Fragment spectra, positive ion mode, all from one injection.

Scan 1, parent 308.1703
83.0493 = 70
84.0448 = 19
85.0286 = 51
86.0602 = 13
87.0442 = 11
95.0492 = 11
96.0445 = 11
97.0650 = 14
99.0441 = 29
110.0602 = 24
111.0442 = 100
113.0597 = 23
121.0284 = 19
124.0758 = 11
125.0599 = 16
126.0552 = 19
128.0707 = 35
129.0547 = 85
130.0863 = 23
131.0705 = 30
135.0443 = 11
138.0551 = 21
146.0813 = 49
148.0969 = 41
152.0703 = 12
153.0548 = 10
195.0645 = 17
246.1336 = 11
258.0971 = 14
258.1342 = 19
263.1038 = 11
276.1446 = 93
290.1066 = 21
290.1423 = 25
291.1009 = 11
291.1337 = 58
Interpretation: Tentative formulas, best first: C13H26NO7+ (score 0.63, explains 86%). Under C13H26NO7+: fragment formulas: 276.1446 C12H22NO6+, 258.1342 C12H20NO5+, 246.1336 C11H20NO5+, 195.0645 C10H11O4+, 153.0548 C8H9O3+, 152.0703 C8H10NO2+, 135.0443 C8H7O2+, 131.0705 C6H11O3+, 129.0547 C6H9O3+, 125.0599 C7H9O2+, 121.0284 C7H5O2+, 113.0597 C6H9O2+, 111.0442 C6H7O2+, 99.0441 C5H7O2+, 97.0650 C6H9O+, 95.0492 C6H7O+, 87.0442 C4H7O2+, 85.0286 C4H5O2+, 83.0493 C5H7O+. Mass differences fit CH4O to 276.1446. Eluted at 73 s.

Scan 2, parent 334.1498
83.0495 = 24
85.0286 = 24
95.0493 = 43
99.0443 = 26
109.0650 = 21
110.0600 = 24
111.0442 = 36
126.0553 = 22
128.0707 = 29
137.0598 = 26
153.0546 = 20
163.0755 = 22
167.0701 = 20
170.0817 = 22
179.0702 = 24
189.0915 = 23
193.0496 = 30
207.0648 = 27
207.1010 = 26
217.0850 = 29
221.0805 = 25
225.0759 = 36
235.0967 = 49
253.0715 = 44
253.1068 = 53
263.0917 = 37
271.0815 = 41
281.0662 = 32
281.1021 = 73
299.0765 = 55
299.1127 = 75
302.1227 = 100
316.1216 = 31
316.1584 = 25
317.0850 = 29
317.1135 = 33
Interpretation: Ion formula C14H24NO8+; adduct and structure open. Confidence 0.91. Eluted at 125 s.
Assigned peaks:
- m/z 83.0495 C5H7O+
- m/z 85.0286 C4H5O2+
- m/z 95.0493 C6H7O+
- m/z 99.0443 C5H7O2+
- m/z 109.0650 C7H9O+
- m/z 111.0442 C6H7O2+
- m/z 137.0598 C8H9O2+ loss of C6H15NO6
- m/z 153.0546 C8H9O3+ loss of C6H15NO5
- m/z 163.0755 C10H11O2+ loss of C4H13NO6
- m/z 167.0701 C9H11O3+ loss of C5H13NO5
- m/z 170.0817 C8H12NO3+ loss of C6H12O5
- m/z 179.0702 C10H11O3+ loss of C4H13NO5
- m/z 189.0915 C12H13O2+ loss of C2H11NO6
- m/z 207.0648 C11H11O4+ loss of C3H13NO4
- m/z 207.1010 C12H15O3+ loss of C2H9NO5
- m/z 221.0805 C12H13O4+ loss of C2H11NO4
- m/z 225.0759 C11H13O5+ loss of C3H11NO3
- m/z 235.0967 C13H15O4+ loss of CH9NO4
- m/z 253.0715 C12H13O6+ loss of C2H11NO2
- m/z 253.1068 C13H17O5+ loss of CH7NO3
- m/z 263.0917 C14H15O5+ loss of H9NO3
- m/z 271.0815 C12H15O7+ loss of C2H9NO
- m/z 281.1021 C14H17O6+ loss of 2 H2O + NH3
- m/z 299.1127 C14H19O7+ loss of H2O + NH3

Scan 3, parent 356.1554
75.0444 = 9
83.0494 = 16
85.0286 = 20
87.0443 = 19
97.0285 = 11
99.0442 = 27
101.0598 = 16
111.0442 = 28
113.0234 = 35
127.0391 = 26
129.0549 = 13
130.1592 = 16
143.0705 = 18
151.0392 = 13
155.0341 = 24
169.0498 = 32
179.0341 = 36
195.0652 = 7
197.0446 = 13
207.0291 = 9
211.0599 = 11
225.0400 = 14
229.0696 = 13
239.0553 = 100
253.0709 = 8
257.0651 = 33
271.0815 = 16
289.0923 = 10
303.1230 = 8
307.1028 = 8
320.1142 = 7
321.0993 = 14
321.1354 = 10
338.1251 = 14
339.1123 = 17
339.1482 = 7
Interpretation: Likely formula C13H22O10 ([M+NH4]+, ion C13H26NO10+). Confidence 0.89. Eluted at 168 s.
Assigned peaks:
- m/z 75.0444 C3H7O2+
- m/z 83.0494 C5H7O+
- m/z 85.0286 C4H5O2+
- m/z 87.0443 C4H7O2+
- m/z 97.0285 C5H5O2+
- m/z 99.0442 C5H7O2+
- m/z 101.0598 C5H9O2+
- m/z 111.0442 C6H7O2+
- m/z 113.0234 C5H5O3+
- m/z 127.0391 C6H7O3+
- m/z 129.0549 C6H9O3+
- m/z 143.0705 C7H11O3+
- m/z 151.0392 C8H7O3+
- m/z 155.0341 C7H7O4+
- m/z 169.0498 C8H9O4+ loss of C5H17NO6
- m/z 179.0341 C9H7O4+ loss of C4H19NO6
- m/z 195.0652 C10H11O4+ loss of C3H15NO6
- m/z 211.0599 C10H11O5+ loss of C3H15NO5
- m/z 225.0400 C10H9O6+ loss of C3H17NO4
- m/z 239.0553 C11H11O6+ loss of C2H15NO4
- m/z 253.0709 C12H13O6+ loss of CH13NO4
- m/z 257.0651 C11H13O7+ loss of C2H13NO3
- m/z 271.0815 C12H15O7+ loss of CH11NO3
- m/z 289.0923 C12H17O8+ loss of CH9NO2
- m/z 307.1028 C12H19O9+ loss of CH7NO

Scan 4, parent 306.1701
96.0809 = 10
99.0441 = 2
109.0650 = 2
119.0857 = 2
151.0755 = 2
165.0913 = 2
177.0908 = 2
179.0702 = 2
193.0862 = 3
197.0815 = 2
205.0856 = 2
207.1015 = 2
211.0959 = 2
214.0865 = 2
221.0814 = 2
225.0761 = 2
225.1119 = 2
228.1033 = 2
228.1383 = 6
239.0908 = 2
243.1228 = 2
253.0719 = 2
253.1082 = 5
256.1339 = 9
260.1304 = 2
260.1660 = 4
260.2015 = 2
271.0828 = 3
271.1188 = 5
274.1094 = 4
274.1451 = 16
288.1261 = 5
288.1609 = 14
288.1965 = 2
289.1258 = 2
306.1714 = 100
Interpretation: Likely formula C17H23NO4 ([M+H]+, ion C17H24NO4+). Confidence 0.88. Eluted at 224 s.
Assigned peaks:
- m/z 96.0809 C6H10N+
- m/z 99.0441 C5H7O2+
- m/z 109.0650 C7H9O+ loss of C10H15NO3
- m/z 119.0857 C9H11+ loss of C8H13NO4
- m/z 151.0755 C9H11O2+ loss of C8H13NO2
- m/z 165.0913 C10H13O2+ loss of C7H11NO2
- m/z 177.0908 C11H13O2+ loss of C6H11NO2
- m/z 179.0702 C10H11O3+ loss of C7H13NO
- m/z 193.0862 C11H13O3+ loss of C6H11NO
- m/z 197.0815 C10H13O4+ loss of C7H11N
- m/z 205.0856 C12H13O3+ loss of C5H11NO
- m/z 207.1015 C12H15O3+ loss of C5H9NO
- m/z 211.0959 C11H15O4+ loss of C6H9N
- m/z 221.0814 C12H13O4+ loss of C5H11N
- m/z 225.1119 C12H17O4+ loss of C5H7N
- m/z 228.1383 C15H18NO+ loss of C2H6O3
- m/z 256.1339 C16H18NO2+ loss of CH6O2
- m/z 274.1451 C16H20NO3+ loss of CH4O
- m/z 306.1714 C17H24NO4+ (precursor)

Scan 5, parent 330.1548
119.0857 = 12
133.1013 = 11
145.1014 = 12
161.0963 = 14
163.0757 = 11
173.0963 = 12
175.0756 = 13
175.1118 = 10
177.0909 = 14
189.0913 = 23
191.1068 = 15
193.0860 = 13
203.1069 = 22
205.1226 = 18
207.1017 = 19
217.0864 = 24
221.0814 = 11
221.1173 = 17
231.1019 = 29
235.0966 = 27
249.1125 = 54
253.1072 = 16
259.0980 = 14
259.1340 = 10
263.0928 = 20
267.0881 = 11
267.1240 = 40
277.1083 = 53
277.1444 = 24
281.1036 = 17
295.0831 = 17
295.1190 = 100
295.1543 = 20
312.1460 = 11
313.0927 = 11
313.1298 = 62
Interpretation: Likely formula C15H20O7 ([M+NH4]+, ion C15H24NO7+). Confidence 0.99. Eluted at 253 s.
Assigned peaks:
- m/z 119.0857 C9H11+
- m/z 133.1013 C10H13+ loss of C5H11NO7
- m/z 145.1014 C11H13+ loss of C4H11NO7
- m/z 161.0963 C11H13O+ loss of C4H11NO6
- m/z 163.0757 C10H11O2+ loss of C5H13NO5
- m/z 173.0963 C12H13O+ loss of C3H11NO6
- m/z 175.0756 C11H11O2+ loss of C4H13NO5
- m/z 175.1118 C12H15O+ loss of C3H9NO6
- m/z 177.0909 C11H13O2+ loss of C4H11NO5
- m/z 189.0913 C12H13O2+ loss of C3H11NO5
- m/z 191.1068 C12H15O2+ loss of C3H9NO5
- m/z 193.0860 C11H13O3+ loss of C4H11NO4
- m/z 203.1069 C13H15O2+ loss of C2H9NO5
- m/z 205.1226 C13H17O2+ loss of C2H7NO5
- m/z 207.1017 C12H15O3+ loss of C3H9NO4
- m/z 217.0864 C13H13O3+ loss of C2H11NO4
- m/z 221.0814 C12H13O4+ loss of C3H11NO3
- m/z 221.1173 C13H17O3+ loss of C2H7NO4
- m/z 231.1019 C14H15O3+ loss of CH9NO4
- m/z 235.0966 C13H15O4+ loss of C2H9NO3
- m/z 249.1125 C14H17O4+ loss of CH7NO3
- m/z 253.1072 C13H17O5+ loss of C2H7NO2
- m/z 267.1240 C14H19O5+ loss of CH5NO2
- m/z 277.1083 C15H17O5+ loss of 2 H2O + NH3

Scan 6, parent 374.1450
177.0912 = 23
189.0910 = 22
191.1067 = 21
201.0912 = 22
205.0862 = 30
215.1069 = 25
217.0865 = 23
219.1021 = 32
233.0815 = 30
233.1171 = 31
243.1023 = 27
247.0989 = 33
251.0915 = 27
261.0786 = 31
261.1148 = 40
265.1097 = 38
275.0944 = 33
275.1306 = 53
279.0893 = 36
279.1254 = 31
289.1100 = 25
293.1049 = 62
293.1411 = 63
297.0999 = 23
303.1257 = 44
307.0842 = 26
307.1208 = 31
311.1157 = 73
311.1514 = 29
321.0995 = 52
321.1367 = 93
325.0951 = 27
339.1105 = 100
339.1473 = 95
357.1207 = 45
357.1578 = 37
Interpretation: Ion formula C16H24NO9+; adduct and structure open. This scan alone may not settle the call. Eluted at 254 s.

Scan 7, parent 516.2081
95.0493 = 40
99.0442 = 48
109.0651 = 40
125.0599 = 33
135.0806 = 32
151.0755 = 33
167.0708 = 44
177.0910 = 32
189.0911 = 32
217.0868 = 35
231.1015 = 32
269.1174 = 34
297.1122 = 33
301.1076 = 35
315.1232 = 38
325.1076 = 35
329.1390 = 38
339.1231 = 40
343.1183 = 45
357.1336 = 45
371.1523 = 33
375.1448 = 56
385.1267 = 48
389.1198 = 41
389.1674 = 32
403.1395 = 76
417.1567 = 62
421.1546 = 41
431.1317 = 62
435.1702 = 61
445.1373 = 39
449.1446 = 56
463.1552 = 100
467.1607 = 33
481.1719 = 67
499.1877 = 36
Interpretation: Tentative composition C23H34NO12+. Confidence 0.89. Eluted at 306 s.
Assigned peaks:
- m/z 95.0493 C6H7O+
- m/z 99.0442 C5H7O2+
- m/z 109.0651 C7H9O+
- m/z 125.0599 C7H9O2+
- m/z 135.0806 C9H11O+
- m/z 151.0755 C9H11O2+
- m/z 167.0708 C9H11O3+
- m/z 177.0910 C11H13O2+
- m/z 189.0911 C12H13O2+
- m/z 217.0868 C13H13O3+
- m/z 231.1015 C14H15O3+
- m/z 269.1174 C17H17O3+
- m/z 339.1231 C20H19O5+ loss of C3H15NO7
- m/z 357.1336 C20H21O6+ loss of C3H13NO6
- m/z 375.1448 C20H23O7+ loss of C3H11NO5
- m/z 389.1674 C17H27NO9+•
- m/z 403.1395 C21H23O8+ loss of C2H11NO4
- m/z 449.1446 C22H25O10+ loss of CH9NO2
- m/z 481.1719 C23H29O11+ loss of H2O + NH3

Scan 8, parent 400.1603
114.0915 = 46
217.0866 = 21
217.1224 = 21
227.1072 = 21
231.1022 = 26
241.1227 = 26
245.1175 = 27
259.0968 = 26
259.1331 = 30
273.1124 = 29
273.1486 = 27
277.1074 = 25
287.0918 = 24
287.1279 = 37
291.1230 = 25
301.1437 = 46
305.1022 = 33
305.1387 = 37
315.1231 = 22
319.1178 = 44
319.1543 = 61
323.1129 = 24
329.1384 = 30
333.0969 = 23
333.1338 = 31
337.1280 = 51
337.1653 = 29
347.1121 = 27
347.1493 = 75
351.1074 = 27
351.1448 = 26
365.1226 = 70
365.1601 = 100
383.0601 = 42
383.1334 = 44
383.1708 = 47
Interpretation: Ion formula C18H26NO9+; adduct and structure open. Confidence 0.97. Eluted at 316 s.
Assigned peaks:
- m/z 217.0866 C13H13O3+ loss of C5H13NO6
- m/z 217.1224 C14H17O2+ loss of C4H9NO7
- m/z 227.1072 C15H15O2+ loss of C3H11NO7
- m/z 231.1022 C14H15O3+ loss of C4H11NO6
- m/z 241.1227 C16H17O2+ loss of C2H9NO7
- m/z 245.1175 C15H17O3+ loss of C3H9NO6
- m/z 259.0968 C15H15O4+ loss of C3H11NO5
- m/z 259.1331 C16H19O3+ loss of C2H7NO6
- m/z 273.1124 C16H17O4+ loss of C2H9NO5
- m/z 273.1486 C17H21O3+ loss of CH5NO6
- m/z 277.1074 C15H17O5+ loss of C3H9NO4
- m/z 287.0918 C16H15O5+ loss of C2H11NO4
- m/z 287.1279 C17H19O4+ loss of CH7NO5
- m/z 291.1230 C16H19O5+ loss of C2H7NO4
- m/z 305.1022 C16H17O6+ loss of C2H9NO3
- m/z 305.1387 C17H21O5+ loss of CH5NO4
- m/z 319.1178 C17H19O6+ loss of CH7NO3
- m/z 323.1129 C16H19O7+ loss of C2H7NO2
- m/z 333.0969 C17H17O7+ loss of CH9NO2
- m/z 337.1280 C17H21O7+ loss of CH5NO2
- m/z 347.1121 C18H19O7+ loss of 2 H2O + NH3
- m/z 351.1074 C17H19O8+ loss of CH7NO
- m/z 365.1226 C18H21O8+ loss of H2O + NH3
- m/z 383.1334 C18H23O9+ loss of NH3

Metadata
Source given for the study: environmental samples
Acquired on: Q Exactive
Preparation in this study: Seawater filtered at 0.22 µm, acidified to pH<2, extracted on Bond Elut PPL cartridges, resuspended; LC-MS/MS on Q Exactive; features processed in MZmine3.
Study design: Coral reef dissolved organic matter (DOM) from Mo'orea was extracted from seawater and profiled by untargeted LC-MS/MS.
Method: Q Exactive LC-MS/MS, PPL extract
Setting: coral reef, Mo'orea
Material: seawater DOM (PPL extract)
Project: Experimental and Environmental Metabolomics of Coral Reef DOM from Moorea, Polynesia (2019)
